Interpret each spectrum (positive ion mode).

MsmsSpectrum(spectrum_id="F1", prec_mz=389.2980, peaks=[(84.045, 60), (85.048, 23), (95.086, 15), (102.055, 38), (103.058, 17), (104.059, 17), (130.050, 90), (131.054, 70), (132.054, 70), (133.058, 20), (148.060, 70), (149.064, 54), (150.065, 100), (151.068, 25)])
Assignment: Low-mass fragments fit 130.050 C5H8NO3+, 102.055 C4H8NO2+, 95.086 C7H11+, 84.045 C4H6NO+. Possible markers: 84.045 (glutamate or glutamine fragment). Retention time: 337 s.

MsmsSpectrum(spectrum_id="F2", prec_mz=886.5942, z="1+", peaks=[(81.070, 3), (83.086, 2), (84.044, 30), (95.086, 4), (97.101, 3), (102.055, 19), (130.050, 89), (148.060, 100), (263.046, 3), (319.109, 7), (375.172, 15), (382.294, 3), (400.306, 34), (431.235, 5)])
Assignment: Low-mass fragments fit 130.050 C5H8NO3+, 102.055 C4H8NO2+, 84.044 C4H6NO+. Possible markers: 84.044 (glutamate or glutamine fragment). Retention time: 350 s.

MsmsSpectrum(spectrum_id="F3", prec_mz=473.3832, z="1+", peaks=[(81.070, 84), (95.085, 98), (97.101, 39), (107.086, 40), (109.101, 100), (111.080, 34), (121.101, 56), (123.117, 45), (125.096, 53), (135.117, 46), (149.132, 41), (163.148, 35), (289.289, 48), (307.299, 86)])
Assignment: Candidate ion formulas, none certain: C27H53O6+ 0.72. Top candidate: [M+H]+ of C27H52O6. If C27H53O6+: main product ions: 307.299 C21H39O+, 163.148 C12H19+, 149.132 C11H17+, 135.117 C10H15+, 125.096 C8H13O+, 123.117 C9H15+, 121.101 C9H13+, 111.080 C7H11O+, 109.101 C8H13+, 107.086 C8H11+, 97.101 C7H13+, 95.085 C7H11+, 81.070 C6H9+. Retention time: 409 s.

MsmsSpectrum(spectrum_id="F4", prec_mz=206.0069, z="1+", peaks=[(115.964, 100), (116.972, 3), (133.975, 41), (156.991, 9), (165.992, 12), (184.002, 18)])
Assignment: Reads as inorganic or metal-containing ion. Retention time: 527 s.

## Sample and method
Source: Homo sapiens
Acquired on: Q Exactive
This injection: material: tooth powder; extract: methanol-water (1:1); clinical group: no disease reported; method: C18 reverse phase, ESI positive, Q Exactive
Project: phase2 1000 teeth
